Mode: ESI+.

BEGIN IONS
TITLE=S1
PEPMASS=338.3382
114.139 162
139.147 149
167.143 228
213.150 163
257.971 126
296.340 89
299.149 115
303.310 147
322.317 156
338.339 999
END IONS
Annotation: Best ion formula, uncertain: C22H44NO+. A better scan would help confirm this. RT = 552 s

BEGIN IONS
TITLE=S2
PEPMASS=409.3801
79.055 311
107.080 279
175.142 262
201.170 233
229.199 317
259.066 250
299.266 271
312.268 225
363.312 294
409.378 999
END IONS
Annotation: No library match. No formula scored well. Small ions: 107.080 C3H11N2O2+, 79.055 C6H7+. RT = 554 s

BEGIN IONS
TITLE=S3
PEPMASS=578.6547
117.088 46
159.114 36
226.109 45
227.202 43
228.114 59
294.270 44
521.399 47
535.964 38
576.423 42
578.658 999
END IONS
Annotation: Best ion formula, uncertain: C40H84N+. A better scan would help confirm this. RT = 557 s

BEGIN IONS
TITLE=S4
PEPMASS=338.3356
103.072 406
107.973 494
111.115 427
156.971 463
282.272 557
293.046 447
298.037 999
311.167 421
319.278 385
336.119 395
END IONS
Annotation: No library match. No formula scored well. Precursor loses C4H8 to 282.272. Small ions: 111.115 C8H15+. RT = 562 s

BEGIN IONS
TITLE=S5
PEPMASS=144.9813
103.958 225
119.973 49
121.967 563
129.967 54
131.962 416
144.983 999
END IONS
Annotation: Likely inorganic or metal-containing ion. Confidence 0.80. RT = 562 s

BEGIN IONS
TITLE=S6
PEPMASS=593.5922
228.116 166
236.021 107
262.060 142
309.331 236
310.311 971 C20H40NO+
311.317 289
327.337 564 C20H43N2O+
338.354 112
590.445 175
593.595 999 precursor
END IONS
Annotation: Best ion formula, uncertain: C38H77N2O2+. A better scan would help confirm this. Confidence 0.71. RT = 563 s.
Ranked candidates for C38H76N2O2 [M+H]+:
CCCCCCCCCCCCCCCCCC(=O)NCCNC(=O)CCCCCCCCCCCCCCCCC (27%)
CC(C)CCCCCCCCCCCCCCC(=O)NCCNC(=O)CCCCCCCCCCCCCCC(C)C (4%)
other (69%)

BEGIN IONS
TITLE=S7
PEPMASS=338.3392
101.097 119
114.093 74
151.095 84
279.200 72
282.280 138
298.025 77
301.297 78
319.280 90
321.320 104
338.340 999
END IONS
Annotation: Best ion formula, uncertain: C22H44NO+. A better scan would help confirm this. RT = 567 s

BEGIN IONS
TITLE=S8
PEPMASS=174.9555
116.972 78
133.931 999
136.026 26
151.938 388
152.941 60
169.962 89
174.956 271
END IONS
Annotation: Likely inorganic or metal-containing ion. A better scan would help confirm this. Confidence 0.72. RT = 570 s

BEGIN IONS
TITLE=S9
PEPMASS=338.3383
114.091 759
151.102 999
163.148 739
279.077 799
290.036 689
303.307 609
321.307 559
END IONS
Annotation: Best ion formula, uncertain: C22H44NO+. A better scan would help confirm this. RT = 571 s

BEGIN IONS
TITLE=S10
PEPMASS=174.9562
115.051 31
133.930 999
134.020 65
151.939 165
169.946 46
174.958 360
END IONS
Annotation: Probably not a sample metabolite as such: iron adduct ion, FeC3H5NO4+. Confidence 0.69. RT = 575 s

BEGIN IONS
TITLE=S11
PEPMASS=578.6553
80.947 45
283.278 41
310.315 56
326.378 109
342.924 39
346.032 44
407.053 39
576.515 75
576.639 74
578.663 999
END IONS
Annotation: Best ion formula, uncertain: C40H84N+. A better scan would help confirm this. RT = 578 s

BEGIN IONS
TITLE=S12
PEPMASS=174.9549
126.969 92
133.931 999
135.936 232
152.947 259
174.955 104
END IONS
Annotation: Likely inorganic or metal-containing ion. A better scan would help confirm this. Confidence 0.78. RT = 579 s

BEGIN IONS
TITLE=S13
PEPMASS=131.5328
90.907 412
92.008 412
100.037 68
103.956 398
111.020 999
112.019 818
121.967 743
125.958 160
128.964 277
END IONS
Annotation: Likely inorganic or metal-containing ion. A better scan would help confirm this. Confidence 0.73. RT = 584 s

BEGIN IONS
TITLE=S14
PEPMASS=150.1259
92.903 143
119.087 719 C9H11+ (CH5N lost)
120.090 115
120.944 130
150.127 999 precursor
END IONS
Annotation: Ion formula C10H16N+; adduct and structure open. A better scan would help confirm this. Confidence 0.92. RT = 585 s

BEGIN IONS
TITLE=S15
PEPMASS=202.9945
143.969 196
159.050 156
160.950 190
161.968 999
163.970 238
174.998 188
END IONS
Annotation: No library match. Tentative formulas, best first: C6H7N2O2S2+ (score 0.58, explains 74%); C5H3N2O7+ (score 0.08, explains 74%). The first would be C6H6N2O2S2 as [M+H]+. Under C6H7N2O2S2+: peaks explained: 174.998 C5H7N2OS2+, 161.968 C4H4NO2S2+. Precursor loses CO to 174.998. RT = 590 s

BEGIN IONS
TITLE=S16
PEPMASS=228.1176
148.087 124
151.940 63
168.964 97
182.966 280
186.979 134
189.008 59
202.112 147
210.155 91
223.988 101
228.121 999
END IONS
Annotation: Ion formula C9H19NNaO4+; adduct and structure open. Another ion of the same compound would help confirm this. RT = 592 s

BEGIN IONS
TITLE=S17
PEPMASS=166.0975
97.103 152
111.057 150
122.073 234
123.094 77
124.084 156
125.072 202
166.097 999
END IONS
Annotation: Ion formula C8H12N3O+; adduct and structure open. A better scan would help confirm this. RT = 593 s

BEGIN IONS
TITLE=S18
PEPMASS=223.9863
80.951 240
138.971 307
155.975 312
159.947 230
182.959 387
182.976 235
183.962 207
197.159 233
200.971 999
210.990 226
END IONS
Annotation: Likely inorganic or metal-containing ion. A better scan would help confirm this. Confidence 0.67. RT = 593 s

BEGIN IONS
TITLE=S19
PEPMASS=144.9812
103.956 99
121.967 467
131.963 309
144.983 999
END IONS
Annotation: Likely inorganic or metal-containing ion. Confidence 0.80. RT = 596 s

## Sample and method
Species: Homo sapiens
MS platform: maXis
Preparation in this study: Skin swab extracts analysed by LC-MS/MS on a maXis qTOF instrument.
Material: skin swab extract
Data set: skin swabs
Tags: skin swabs, lesions
Repository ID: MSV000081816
